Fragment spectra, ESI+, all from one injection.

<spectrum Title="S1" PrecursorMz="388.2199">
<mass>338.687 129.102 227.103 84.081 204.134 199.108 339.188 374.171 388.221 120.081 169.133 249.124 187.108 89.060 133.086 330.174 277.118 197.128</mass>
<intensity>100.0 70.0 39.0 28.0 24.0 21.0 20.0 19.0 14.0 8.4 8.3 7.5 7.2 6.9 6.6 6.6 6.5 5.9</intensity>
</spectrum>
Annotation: Small ions: 169.133 C9H17N2O+, 133.086 C6H13O3+, 129.102 C6H13N2O+, 120.081 C8H10N+, 89.060 C4H9O2+, 84.081 C5H10N+. Often a marker: 84.081 (lysine or pipecolate immonium); isomers are possible. No formula scored well. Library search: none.

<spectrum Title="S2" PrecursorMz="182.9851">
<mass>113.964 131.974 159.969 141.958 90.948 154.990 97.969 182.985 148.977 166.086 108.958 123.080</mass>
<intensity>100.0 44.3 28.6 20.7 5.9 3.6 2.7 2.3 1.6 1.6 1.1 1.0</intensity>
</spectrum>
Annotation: Likely inorganic or metal-containing ion.

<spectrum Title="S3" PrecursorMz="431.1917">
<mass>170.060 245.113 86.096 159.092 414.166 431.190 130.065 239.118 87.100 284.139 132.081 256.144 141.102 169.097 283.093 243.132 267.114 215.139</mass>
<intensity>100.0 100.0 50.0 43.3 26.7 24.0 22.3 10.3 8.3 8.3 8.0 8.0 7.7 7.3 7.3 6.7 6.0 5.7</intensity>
<assignment>"C11H8NO+" "C10H17N2O5+" "C5H12N+" "C10H11N2+" "C21H24N3O6+" "precursor" "C9H8N+" "C15H15N2O+" "" "C16H18N3O2+" "C9H10N+" "C15H18N3O+" "C7H13N2O+" "C8H13N2O2+" "C12H15N2O6+" "" "" "C10H19N2O3+"</assignment>
</spectrum>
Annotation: Tentatively NC(Cc1c[nH]c2ccccc12)C(=O)N1CCCC1C(=O)NC(CCC(=O)O)C(=O)O or a related isomer (C21H26N4O6, [M+H]+).
Chance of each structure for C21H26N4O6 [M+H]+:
  NC(Cc1c[nH]c2ccccc12)C(=O)N1CCCC1C(=O)NC(CCC(=O)O)C(=O)O (0.57)
  none of these (0.43)

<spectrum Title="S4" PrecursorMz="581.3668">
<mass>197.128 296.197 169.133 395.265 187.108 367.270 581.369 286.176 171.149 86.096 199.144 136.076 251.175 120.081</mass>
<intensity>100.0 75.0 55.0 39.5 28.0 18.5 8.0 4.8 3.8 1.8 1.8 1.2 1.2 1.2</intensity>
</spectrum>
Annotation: Small ions: 169.133 C9H17N2O+. Tentative formulas, best first: C28H49N6O7+ (100% of fragment height). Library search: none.

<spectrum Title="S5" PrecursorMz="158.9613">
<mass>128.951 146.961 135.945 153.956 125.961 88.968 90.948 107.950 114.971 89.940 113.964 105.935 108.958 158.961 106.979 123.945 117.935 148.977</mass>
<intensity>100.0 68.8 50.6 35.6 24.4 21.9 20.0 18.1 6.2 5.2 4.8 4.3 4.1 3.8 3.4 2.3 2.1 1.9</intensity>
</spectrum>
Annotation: Likely inorganic or metal-containing ion.

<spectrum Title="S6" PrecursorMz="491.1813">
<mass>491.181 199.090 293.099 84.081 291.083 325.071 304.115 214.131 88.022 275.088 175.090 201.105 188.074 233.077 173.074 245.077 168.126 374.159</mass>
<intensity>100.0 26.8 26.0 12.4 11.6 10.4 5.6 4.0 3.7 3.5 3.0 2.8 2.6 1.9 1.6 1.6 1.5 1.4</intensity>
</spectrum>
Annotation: Small ions: 84.081 C5H10N+. Often a marker: 84.081 (lysine or pipecolate immonium); isomers are possible. Tentative formulas, best first: C19H31N4O9S+ (100% of fragment height). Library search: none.

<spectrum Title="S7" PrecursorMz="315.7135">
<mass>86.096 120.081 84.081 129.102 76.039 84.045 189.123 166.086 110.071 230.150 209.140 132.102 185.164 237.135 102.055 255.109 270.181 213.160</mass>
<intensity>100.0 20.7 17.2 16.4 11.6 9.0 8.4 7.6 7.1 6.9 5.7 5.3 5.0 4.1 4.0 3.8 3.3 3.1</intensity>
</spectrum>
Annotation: Small ions: 110.071 C5H8N3+, 86.096 C5H12N+, 84.081 C5H10N+, 84.045 C4H6NO+, 76.039 C2H6NO2+. Often a marker: 86.096 (leucine or isoleucine immonium), 84.081 (lysine or pipecolate immonium); isomers are possible. No formula scored well. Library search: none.

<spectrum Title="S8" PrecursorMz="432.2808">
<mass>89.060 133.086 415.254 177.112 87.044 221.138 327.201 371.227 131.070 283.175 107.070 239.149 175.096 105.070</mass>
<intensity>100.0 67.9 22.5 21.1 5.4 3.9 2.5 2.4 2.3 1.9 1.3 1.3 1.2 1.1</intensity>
<assignment>"C4H9O2+ from *CCOCCO" "C6H13O3+ from *CCOCCOCCO" "C18H39O10+" "C8H17O4+ from *CCOCCOCCOCCO" "C4H7O2+" "" "" "" "" "" "" "" "" ""</assignment>
</spectrum>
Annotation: [M+NH4]+ of C18H38O10, probably Nonaethylene glycol, OCCOCCOCCOCCOCCOCCOCCOCCOCCO.
Chance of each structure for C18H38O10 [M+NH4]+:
  Nonaethylene glycol, OCCOCCOCCOCCOCCOCCOCCOCCOCCO (0.88)
  none of these (0.12)
